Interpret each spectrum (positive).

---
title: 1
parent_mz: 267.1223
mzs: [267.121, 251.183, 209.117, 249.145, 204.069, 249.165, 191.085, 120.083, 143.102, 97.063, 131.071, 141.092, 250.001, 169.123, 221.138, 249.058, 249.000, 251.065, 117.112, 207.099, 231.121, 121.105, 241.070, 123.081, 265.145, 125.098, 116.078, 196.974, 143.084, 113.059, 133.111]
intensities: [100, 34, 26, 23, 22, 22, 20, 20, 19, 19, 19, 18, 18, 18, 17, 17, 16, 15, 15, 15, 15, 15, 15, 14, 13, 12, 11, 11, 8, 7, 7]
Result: Fragments with one fitting formula: 169.123 C10H17O2+, 131.071 C6H11O3+, 123.081 C8H11O+. Observed at 1.4 min.

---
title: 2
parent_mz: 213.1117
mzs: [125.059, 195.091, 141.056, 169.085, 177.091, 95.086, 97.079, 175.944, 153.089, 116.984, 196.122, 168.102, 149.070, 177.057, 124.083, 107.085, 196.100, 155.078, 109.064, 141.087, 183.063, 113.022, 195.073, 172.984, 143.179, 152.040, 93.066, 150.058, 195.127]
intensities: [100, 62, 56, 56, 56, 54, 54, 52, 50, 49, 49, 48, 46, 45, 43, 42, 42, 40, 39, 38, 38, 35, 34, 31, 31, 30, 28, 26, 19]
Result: Neutral losses: 2 H2O to 177.091. Fragments with one fitting formula: 95.086 C7H11+. Observed at 1.5 min.

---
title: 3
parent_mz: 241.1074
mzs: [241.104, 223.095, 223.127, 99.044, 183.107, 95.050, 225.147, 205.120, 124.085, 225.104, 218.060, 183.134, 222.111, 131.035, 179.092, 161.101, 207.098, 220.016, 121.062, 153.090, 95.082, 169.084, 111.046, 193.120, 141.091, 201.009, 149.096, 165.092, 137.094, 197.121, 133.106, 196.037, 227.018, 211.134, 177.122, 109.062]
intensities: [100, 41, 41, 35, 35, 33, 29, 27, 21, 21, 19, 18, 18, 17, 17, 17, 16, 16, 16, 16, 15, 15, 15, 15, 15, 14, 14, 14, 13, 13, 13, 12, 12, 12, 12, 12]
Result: Neutral losses: C6H10O4 to 95.050. Fragments with one fitting formula: 165.092 C10H13O2+, 95.050 C6H7O+. Observed at 2.0 min.

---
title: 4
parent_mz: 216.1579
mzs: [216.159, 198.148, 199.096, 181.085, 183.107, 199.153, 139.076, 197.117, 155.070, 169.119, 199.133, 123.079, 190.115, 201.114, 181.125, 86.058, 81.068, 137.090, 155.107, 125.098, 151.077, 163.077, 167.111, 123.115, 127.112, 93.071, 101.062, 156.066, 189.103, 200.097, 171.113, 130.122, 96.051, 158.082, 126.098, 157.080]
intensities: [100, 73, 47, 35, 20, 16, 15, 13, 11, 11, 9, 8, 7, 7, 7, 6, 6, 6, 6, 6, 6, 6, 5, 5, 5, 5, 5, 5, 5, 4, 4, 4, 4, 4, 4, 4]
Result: Ion formula probably C11H22NO3+. Observed at 2.3 min.

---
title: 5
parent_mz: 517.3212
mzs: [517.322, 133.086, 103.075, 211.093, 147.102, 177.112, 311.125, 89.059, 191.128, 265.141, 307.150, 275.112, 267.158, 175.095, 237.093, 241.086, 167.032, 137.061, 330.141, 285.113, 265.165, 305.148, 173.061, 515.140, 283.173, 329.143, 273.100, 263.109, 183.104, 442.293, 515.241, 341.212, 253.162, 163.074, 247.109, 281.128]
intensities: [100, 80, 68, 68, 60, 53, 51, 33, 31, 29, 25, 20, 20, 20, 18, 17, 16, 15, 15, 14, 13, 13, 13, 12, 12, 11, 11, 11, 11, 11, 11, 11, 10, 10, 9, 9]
ion: ["precursor", "C6H13O3+", "C5H11O2+", null, "C7H15O3+", "C8H17O4+", null, "C4H9O2+", "C9H19O4+", "C15H21O4+", null, "C12H19O7+", "C15H23O4+", "C8H15O4+", "C16H13O2+", "C15H13O3+", null, "C8H9O2+", null, null, "C12H25O6+", null, null, null, "C12H27O7+", "C12H25O10+", null, null, null, null, null, null, null, "C10H11O2+", null, null]
Result: C23H49O12+; most likely C23H48O12 as [M+H]+. No structure assigned. Likely class: Organooxygen compounds. Observed at 3.2 min.
Candidates for C23H48O12 [M+H]+, with the chance of each: 0.38 COCCOCCOCCOCCOCCOCCOCCOCCOCCOCCOCCO; 0.07 OCCCOCCOCCOCCOCCOCCOCCOCCOCCOCCOCCO; 0.04 CC(O)COCCOCCOCCOCCOCCOCCOCCOCCOCCOCCO; 0.51 something else

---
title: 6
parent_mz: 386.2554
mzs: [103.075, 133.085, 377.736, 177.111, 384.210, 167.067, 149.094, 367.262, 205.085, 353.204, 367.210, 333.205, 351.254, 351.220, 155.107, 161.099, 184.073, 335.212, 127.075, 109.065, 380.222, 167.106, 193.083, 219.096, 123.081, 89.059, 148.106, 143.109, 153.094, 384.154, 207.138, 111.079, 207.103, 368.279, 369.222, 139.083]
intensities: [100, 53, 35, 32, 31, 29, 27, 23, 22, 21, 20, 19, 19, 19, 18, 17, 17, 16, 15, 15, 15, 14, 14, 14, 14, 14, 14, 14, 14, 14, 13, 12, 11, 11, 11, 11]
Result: Neutral losses: H2O + NH3 to 351.220. Fragments with one fitting formula: 89.059 C4H9O2+. Observed at 3.5 min.

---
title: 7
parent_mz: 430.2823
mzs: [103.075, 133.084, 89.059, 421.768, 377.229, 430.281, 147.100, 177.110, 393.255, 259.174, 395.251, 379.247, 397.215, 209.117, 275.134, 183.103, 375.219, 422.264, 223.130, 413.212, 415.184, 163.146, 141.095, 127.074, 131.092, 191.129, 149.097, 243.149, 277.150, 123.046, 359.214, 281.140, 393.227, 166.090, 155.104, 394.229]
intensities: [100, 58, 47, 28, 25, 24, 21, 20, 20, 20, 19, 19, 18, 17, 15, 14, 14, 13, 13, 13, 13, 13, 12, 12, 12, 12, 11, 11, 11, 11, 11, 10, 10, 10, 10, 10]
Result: Fragments with one fitting formula: 149.097 C10H13O+, 89.059 C4H9O2+. Often a marker: 89.059 (polyethylene glycol unit); isomers are possible. Observed at 3.6 min.

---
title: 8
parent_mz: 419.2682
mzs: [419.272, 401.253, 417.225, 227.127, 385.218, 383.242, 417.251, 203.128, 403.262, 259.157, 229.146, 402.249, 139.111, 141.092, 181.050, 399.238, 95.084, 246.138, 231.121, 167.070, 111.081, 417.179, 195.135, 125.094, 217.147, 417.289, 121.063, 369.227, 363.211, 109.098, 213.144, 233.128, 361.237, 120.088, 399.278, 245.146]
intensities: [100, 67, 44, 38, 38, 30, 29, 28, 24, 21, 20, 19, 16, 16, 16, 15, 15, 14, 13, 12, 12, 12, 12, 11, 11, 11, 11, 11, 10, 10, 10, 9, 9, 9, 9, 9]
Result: Fragments with one fitting formula: 141.092 C8H13O2+, 111.081 C7H11O+. Observed at 4.7 min.

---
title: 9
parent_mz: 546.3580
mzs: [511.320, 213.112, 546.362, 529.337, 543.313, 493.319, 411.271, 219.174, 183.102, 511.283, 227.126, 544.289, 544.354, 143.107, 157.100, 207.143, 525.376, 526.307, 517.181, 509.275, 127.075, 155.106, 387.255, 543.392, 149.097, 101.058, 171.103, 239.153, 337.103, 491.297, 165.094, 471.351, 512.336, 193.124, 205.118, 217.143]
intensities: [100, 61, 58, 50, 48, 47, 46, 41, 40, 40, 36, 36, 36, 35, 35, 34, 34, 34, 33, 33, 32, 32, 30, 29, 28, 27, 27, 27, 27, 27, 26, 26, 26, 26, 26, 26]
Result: Neutral losses: H2O + NH3 to 511.320. Fragments with one fitting formula: 149.097 C10H13O+, 143.107 C8H15O2+. Observed at 4.9 min.

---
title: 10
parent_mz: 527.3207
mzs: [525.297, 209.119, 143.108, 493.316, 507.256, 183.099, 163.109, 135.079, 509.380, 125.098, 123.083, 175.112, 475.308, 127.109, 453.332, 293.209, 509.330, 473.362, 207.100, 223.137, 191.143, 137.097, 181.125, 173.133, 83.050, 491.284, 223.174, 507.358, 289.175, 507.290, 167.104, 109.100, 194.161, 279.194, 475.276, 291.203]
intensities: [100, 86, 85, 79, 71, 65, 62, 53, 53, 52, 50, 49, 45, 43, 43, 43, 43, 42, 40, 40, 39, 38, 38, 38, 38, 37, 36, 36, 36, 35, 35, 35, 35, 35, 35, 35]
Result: Ion formula probably C28H47O9+. Much of the strong signal is not assigned to this ion. Observed at 5.2 min.

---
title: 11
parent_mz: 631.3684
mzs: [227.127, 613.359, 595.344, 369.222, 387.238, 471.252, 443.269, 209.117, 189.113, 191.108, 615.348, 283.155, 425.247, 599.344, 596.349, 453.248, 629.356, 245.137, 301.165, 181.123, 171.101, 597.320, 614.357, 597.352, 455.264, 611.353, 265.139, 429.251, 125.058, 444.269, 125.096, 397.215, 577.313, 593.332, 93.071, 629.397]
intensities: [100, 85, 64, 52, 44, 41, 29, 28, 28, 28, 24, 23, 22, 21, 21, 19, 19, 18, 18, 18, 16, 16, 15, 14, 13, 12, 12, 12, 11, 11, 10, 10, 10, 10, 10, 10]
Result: Neutral losses: H2O to 613.359, CH4O to 599.344, 2 H2O to 595.344. Observed at 5.4 min.

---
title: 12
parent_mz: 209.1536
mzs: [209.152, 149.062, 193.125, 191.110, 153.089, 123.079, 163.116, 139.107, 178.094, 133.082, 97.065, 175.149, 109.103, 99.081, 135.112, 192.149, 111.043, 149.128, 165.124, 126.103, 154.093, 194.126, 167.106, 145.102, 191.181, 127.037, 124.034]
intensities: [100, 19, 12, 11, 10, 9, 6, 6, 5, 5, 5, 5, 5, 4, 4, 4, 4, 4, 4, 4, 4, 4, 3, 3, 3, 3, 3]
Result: Ion formula probably C13H21O2+. Observed at 5.5 min.

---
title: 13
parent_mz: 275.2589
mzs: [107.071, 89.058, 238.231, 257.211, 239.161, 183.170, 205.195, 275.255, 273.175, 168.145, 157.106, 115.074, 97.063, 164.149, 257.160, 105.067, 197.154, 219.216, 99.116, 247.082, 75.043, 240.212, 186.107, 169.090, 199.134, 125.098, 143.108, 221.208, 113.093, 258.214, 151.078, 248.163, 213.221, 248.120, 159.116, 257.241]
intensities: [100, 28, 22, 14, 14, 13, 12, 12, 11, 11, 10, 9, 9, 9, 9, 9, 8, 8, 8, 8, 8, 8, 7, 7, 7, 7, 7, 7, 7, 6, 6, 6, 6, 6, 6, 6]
ion: ["C4H11O3+", null, null, null, null, null, "C15H25+ loss of CH10O3", "precursor", null, null, null, null, null, null, null, null, null, null, "C7H15+", null, "C3H7O2+", null, null, null, null, null, null, null, null, null, null, null, "C14H29O+ loss of C2H6O2", null, null, null]
Result: C16H35O3+; most likely C16H34O3 as [M+H]+. No structure assigned. A better scan would help confirm this. Observed at 6.0 min.
Candidates for C16H34O3 [M+H]+, with the chance of each: 0.28 2-(2-dodecoxyethoxy)ethanol, CCCCCCCCCCCCOCCOCCO; 0.72 something else

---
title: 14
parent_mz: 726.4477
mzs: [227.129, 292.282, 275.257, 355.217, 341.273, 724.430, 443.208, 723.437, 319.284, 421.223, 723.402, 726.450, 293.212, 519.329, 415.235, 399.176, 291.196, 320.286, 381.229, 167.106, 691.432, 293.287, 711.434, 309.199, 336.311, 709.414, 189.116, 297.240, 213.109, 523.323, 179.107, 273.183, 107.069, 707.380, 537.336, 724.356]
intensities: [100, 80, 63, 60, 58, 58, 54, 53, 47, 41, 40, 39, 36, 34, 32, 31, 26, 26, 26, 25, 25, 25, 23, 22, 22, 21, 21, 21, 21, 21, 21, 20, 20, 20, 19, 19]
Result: Ion formula probably C32H72NO12S2+. Another ion of the same compound would help confirm this. Observed at 6.0 min.

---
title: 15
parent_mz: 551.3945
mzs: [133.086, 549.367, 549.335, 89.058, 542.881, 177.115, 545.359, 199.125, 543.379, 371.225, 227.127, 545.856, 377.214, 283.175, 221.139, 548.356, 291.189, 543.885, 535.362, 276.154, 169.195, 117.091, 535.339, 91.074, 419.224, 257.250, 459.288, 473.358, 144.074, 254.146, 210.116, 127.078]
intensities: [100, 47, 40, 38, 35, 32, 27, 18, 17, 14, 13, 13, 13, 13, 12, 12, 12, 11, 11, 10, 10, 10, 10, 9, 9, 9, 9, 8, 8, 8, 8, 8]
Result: Ion formula probably C32H55O7+. Observed at 6.7 min.

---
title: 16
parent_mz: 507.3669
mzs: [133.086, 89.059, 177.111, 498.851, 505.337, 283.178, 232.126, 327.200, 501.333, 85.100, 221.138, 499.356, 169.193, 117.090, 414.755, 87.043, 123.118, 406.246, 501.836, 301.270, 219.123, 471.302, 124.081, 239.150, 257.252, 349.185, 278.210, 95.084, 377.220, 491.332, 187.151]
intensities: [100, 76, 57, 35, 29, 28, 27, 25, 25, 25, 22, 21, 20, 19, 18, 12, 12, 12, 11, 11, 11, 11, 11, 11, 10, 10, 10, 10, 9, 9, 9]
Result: Fragments with one fitting formula: 89.059 C4H9O2+, 87.043 C4H7O2+. Often a marker: 89.059 (polyethylene glycol unit); isomers are possible. Observed at 6.7 min.

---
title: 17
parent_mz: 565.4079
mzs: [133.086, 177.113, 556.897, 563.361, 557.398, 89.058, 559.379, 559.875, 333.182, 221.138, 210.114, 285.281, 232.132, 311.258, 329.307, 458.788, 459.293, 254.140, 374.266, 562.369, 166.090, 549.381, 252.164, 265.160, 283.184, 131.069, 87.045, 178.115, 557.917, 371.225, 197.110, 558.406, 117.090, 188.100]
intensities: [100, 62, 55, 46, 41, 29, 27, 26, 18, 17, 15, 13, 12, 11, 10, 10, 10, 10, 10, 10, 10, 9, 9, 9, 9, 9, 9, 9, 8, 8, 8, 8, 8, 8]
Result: Ion formula probably C40H53O2+. The call may need more than this one scan. Much of the strong signal is not assigned to this ion. Observed at 7.3 min.

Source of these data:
Organism listed for the study: Homo sapiens
Mass spectrometer: maXis
Preparation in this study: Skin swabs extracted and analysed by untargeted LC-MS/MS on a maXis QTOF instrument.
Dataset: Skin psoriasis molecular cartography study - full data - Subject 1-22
Tags: Skin, Psoriasis
Repository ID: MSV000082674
